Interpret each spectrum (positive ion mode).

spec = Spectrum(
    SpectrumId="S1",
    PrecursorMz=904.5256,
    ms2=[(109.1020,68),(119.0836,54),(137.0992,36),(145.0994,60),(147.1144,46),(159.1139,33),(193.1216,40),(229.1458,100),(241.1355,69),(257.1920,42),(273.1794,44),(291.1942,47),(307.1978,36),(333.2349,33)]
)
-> Tentative composition C45H78NO17+. RT = 372 s

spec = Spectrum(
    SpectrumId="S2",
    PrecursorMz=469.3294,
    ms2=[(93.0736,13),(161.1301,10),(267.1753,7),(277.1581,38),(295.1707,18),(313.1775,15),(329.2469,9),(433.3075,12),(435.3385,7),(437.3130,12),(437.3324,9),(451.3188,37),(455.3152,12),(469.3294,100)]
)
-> Tentative composition C30H45O4+. RT = 372 s

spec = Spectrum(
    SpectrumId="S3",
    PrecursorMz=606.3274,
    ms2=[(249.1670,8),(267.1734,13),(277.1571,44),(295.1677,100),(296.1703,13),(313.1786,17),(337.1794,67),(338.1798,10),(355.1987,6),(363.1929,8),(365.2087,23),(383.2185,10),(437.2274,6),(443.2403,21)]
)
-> Tentative composition C32H48NO10+. (p = 0.59). RT = 373 s.
Structure candidates for C32H44O10 [M+NH4]+, most likely first: CC(=O)OC1C(C)=CC23OC2(CC(C)C3OC(C)=O)C(=O)C(C)C(OC(C)=O)C2C(C1OC(=O)C1(C)CC1C)C2(C)C (0.07); CC(=O)OC1C(C)=CC23OC2(CC(C)C3OC(=O)C2(C)CC2C)C(=O)C(C)C(OC(C)=O)C2C(C1OC(C)=O)C2(C)C (0.05); something else (0.88)
Peak assignments: m/z 267.1734 C19H23O+; m/z 277.1571 C20H21O+; m/z 295.1677 C20H23O2+; m/z 313.1786 C20H25O3+; m/z 337.1794 C22H25O3+; m/z 365.2087 C24H29O3+; m/z 383.2185 C24H31O4+; m/z 443.2403 C26H35O6+

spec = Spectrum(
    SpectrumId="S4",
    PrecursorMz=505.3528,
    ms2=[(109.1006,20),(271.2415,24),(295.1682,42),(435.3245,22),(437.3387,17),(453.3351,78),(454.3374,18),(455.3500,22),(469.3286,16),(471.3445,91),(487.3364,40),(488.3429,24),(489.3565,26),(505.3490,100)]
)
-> Tentative composition C30H49O6+. RT = 374 s

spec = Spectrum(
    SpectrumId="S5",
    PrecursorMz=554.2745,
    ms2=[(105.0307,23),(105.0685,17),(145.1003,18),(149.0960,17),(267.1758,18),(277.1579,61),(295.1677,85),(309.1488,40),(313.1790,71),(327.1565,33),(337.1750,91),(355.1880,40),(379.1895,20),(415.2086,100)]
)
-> Likely formula C31H36O8 ([M+NH4]+, ion C31H40NO8+). (p = 0.72). RT = 375 s.
Peak assignments: m/z 105.0685 C8H9+; m/z 145.1003 C11H13+; m/z 149.0960 C10H13O+; m/z 277.1579 C20H21O+; m/z 295.1677 C20H23O2+; m/z 313.1790 C20H25O3+; m/z 327.1565 C20H23O4+; m/z 355.1880 C22H27O4+; m/z 379.1895 C24H27O4+; m/z 415.2086 C24H31O6+

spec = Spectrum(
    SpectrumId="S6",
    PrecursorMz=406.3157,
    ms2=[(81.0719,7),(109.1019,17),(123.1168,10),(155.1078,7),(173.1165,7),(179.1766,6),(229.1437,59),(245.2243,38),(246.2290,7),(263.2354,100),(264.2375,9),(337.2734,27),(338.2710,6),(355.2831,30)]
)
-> Small ions: 173.1165 C9H17O3+, 123.1168 C9H15+. No confident formula. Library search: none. RT = 375 s

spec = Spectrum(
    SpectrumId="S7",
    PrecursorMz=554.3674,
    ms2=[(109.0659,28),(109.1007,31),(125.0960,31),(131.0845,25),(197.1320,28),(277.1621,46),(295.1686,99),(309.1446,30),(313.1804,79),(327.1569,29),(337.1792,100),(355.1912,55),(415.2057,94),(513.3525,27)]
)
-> Tentative composition C30H52NO8+. Some main peaks are unassigned, so the spectrum may be mixed. RT = 376 s

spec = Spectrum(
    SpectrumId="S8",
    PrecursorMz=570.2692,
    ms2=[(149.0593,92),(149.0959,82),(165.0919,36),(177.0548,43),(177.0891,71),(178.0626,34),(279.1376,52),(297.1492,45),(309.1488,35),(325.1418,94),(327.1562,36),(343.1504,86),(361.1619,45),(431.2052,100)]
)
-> Tentative composition C31H40NO9+. (p = 0.66). RT = 380 s.
Peak assignments: m/z 149.0593 C9H9O2+; m/z 149.0959 C10H13O+; m/z 177.0891 C11H13O2+; m/z 279.1376 C19H19O2+; m/z 297.1492 C22H19N+•; m/z 309.1488 C23H19N+•; m/z 325.1418 C20H21O4+; m/z 327.1562 C20H23O4+; m/z 361.1619 C20H25O6+; m/z 431.2052 C24H31O7+

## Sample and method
Organism or sample type: Euphorbia amygdaloides
Instrument: Maxis II q-TOF
Preparation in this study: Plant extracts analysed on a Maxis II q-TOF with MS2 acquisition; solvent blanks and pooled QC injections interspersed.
Project: Various plant parts
MassIVE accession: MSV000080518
